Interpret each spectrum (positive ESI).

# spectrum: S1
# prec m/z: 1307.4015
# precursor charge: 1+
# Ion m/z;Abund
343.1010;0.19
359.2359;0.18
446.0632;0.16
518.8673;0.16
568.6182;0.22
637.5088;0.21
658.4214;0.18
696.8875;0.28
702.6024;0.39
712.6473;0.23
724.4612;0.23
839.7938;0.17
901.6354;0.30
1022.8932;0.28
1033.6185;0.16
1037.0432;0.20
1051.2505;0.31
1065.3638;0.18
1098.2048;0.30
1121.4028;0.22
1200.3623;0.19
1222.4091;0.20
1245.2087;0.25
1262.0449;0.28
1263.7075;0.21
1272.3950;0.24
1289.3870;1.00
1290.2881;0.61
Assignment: Mass differences fit H2O to 1289.3870. Formula: undetermined. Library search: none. tR 69.5 min.

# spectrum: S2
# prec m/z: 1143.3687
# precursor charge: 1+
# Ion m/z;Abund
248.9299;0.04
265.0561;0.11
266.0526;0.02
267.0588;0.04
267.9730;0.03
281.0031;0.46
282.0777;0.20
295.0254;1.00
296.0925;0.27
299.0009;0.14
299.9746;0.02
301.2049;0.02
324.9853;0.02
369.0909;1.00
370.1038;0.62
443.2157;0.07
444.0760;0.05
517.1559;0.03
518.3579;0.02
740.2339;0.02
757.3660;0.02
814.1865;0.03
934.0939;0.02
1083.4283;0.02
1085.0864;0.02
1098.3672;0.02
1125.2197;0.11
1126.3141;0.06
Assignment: Reads as siloxane background ion. This scan alone may not settle the call. tR 69.6 min.

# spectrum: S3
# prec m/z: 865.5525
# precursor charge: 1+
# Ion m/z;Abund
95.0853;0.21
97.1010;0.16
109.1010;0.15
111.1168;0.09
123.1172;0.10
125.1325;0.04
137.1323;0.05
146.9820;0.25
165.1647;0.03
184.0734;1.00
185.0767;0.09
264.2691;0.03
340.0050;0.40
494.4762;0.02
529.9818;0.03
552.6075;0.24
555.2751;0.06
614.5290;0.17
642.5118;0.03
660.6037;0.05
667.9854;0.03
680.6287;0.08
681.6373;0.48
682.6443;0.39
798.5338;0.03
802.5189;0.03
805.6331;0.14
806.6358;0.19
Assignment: By mass alone: 137.1323 C10H17+, 123.1172 C9H15+, 111.1168 C8H15+, 109.1010 C8H13+, 97.1010 C7H13+, 95.0853 C7H11+. Formula: undetermined. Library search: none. tR 69.9 min.

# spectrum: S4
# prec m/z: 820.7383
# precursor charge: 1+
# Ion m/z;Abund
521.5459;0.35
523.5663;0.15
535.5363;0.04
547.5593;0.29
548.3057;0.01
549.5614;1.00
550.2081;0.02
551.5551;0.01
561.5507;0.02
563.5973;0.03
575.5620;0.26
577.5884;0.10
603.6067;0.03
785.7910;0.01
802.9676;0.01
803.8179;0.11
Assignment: Tentative composition C51H98NO6+. tR 70.0 min.
Annotated peaks: 549.5614 C37H73O2+

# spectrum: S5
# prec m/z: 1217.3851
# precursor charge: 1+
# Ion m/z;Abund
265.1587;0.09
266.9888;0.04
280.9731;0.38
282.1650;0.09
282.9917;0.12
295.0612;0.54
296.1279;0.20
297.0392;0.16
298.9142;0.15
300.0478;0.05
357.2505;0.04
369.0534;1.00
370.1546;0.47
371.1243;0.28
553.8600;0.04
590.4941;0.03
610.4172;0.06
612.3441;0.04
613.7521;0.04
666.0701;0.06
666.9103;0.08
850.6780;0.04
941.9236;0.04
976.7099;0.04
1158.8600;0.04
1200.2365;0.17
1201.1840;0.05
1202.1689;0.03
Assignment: Reads as siloxane background ion. This scan alone may not settle the call. tR 70.1 min.

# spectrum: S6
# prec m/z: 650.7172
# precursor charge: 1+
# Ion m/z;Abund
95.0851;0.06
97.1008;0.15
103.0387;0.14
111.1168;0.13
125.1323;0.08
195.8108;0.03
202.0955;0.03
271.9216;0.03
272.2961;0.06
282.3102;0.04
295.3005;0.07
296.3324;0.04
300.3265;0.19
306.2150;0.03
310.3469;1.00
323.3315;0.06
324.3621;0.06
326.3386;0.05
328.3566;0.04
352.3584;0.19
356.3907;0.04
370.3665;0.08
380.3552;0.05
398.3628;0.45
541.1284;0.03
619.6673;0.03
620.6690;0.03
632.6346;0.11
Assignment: Reads as inorganic or metal-containing ion. This scan alone may not settle the call. tR 70.3 min.

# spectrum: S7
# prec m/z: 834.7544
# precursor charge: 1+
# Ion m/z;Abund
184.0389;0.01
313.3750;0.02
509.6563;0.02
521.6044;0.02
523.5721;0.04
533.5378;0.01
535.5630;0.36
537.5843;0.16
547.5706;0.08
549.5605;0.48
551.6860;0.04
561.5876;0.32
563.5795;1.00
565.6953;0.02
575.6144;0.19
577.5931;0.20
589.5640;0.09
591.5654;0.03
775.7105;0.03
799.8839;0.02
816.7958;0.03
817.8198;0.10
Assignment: Tentative composition C52H100NO6+. tR 70.5 min.

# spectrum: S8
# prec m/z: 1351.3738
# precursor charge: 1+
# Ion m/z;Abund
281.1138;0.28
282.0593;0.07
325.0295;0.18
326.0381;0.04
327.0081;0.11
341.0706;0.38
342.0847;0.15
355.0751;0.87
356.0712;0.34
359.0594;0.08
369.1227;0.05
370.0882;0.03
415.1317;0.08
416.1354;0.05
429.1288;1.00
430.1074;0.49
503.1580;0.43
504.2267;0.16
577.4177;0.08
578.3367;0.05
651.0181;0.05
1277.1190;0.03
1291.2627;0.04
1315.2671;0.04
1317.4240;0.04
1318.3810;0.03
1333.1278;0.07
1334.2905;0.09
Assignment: Reads as siloxane background ion. This scan alone may not settle the call. tR 70.6 min.

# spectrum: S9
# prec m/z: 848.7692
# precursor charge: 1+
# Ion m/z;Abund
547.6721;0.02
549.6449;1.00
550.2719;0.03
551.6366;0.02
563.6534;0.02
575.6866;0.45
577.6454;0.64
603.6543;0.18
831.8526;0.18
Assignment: Ion formula C53H102NO6+; adduct and structure open. This scan alone may not settle the call. tR 70.7 min.

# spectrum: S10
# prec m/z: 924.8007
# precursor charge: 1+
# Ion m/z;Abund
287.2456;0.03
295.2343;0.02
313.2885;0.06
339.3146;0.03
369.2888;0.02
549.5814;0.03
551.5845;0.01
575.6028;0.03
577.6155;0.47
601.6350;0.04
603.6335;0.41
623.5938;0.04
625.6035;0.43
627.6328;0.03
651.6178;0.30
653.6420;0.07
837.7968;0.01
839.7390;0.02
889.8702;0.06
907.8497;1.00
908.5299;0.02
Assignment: Tentative composition C59H106NO6+. Likely class: Glycerolipids. tR 70.8 min.
Annotated peaks: 653.6420 C42H85O4+; 313.2885 C23H37+

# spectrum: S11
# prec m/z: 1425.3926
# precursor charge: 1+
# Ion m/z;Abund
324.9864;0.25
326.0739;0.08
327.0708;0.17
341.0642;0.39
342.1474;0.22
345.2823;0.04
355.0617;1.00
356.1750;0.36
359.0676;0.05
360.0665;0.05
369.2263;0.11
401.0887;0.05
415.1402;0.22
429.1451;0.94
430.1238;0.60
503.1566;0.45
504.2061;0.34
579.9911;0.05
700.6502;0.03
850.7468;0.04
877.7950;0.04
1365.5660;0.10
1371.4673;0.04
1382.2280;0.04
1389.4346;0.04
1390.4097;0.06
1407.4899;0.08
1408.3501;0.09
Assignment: Reads as siloxane background ion. This scan alone may not settle the call. tR 71.0 min.

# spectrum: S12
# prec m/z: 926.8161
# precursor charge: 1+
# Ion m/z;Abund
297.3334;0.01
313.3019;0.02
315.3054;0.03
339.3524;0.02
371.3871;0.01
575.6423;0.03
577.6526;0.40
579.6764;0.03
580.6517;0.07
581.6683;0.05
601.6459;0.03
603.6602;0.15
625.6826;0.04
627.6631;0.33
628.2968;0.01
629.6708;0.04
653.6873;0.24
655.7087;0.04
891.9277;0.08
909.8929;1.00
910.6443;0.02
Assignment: Tentative composition C59H108NO6+. tR 71.3 min.

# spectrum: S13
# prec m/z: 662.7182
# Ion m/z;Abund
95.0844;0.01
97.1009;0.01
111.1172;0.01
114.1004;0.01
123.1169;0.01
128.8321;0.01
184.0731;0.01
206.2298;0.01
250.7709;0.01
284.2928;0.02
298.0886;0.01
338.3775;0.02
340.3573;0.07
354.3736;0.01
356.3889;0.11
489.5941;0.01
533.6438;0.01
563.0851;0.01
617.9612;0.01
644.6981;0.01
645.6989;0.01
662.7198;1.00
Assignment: By mass alone: 123.1169 C9H15+, 111.1172 C8H15+, 97.1009 C7H13+. Tentative formulas, best first: C45H92NO+, score 0.43. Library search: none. tR 71.3 min.

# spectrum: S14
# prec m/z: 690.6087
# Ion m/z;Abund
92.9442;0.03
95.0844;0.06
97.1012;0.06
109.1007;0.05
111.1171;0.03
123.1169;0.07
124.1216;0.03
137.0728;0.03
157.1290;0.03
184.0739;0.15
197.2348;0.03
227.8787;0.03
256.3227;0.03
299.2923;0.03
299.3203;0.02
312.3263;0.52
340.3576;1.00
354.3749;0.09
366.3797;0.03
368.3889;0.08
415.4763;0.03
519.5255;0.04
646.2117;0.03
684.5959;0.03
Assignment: By mass alone: 123.1169 C9H15+, 97.1012 C7H13+. Formula: undetermined. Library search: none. tR 71.8 min.

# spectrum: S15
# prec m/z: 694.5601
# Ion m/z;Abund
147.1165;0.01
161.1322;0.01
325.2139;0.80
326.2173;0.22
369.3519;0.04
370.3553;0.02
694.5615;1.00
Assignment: A weak lead: CE 20:5, C47H74O2, [M+Na]+. What was isolated is the M+1 isotope of that ion. tR 71.8 min.

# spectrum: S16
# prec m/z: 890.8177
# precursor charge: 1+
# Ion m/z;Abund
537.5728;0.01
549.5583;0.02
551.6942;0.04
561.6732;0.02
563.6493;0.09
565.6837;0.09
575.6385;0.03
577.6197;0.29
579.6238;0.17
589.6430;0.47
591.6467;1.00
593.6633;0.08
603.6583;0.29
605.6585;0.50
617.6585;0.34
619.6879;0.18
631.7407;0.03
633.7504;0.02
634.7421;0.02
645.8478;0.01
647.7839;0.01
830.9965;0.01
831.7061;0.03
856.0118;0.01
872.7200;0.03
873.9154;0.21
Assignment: Tentative composition C56H108NO6+. tR 72.0 min.
Annotated peaks: 617.6585 C43H85O+; 605.6585 C42H85O+; 591.6467 C41H83O+; 563.6493 C40H83+

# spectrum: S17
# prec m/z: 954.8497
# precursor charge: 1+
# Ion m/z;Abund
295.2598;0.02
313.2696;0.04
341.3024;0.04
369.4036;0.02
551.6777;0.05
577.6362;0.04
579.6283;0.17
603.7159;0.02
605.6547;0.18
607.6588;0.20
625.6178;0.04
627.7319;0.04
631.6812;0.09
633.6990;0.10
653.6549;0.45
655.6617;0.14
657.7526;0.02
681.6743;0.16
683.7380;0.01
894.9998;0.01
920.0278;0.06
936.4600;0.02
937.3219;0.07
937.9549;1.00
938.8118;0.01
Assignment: Tentative composition C61H112NO6+. tR 72.1 min.

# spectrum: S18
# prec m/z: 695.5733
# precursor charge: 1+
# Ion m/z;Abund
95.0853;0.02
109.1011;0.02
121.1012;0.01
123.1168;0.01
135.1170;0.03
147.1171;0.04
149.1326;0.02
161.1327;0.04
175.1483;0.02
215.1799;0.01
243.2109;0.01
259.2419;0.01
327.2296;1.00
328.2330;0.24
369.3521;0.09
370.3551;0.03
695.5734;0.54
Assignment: Likely the lipid CE 20:4 (C47H76O2, [M+Na]+). tR 72.3 min.
Annotated peaks: 695.5734 C47H76NaO2+ (precursor); 369.3521 C27H45+; 327.2296 C20H32NaO2+; 161.1327 C12H17+; 147.1171 C11H15+

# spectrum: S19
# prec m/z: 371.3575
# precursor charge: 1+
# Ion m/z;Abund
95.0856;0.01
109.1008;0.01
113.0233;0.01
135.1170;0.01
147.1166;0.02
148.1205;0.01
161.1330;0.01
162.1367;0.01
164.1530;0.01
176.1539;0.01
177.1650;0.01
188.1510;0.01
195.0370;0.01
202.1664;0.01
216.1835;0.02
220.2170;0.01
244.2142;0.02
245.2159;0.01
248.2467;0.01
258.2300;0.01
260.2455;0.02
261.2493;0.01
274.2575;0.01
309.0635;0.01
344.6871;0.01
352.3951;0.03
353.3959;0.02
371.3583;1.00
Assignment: By mass alone: 161.1330 C12H17+, 147.1166 C11H15+, 135.1170 C10H15+, 113.0233 C5H5O3+, 109.1008 C8H13+, 95.0856 C7H11+. Formula: undetermined. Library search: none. tR 72.4 min.

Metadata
Sample origin: Homo sapiens
MS platform: LTQ Orbitrap Velos
Preparation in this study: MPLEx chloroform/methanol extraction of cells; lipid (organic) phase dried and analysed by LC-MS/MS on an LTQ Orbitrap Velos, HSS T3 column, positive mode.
Sample metadata: treatment: mock infection (no virus); method: lipidomics LC-MS/MS, positive mode, HSS T3, LTQ Orbitrap Velos; time: 24 h; material: primary lung fibroblasts
Data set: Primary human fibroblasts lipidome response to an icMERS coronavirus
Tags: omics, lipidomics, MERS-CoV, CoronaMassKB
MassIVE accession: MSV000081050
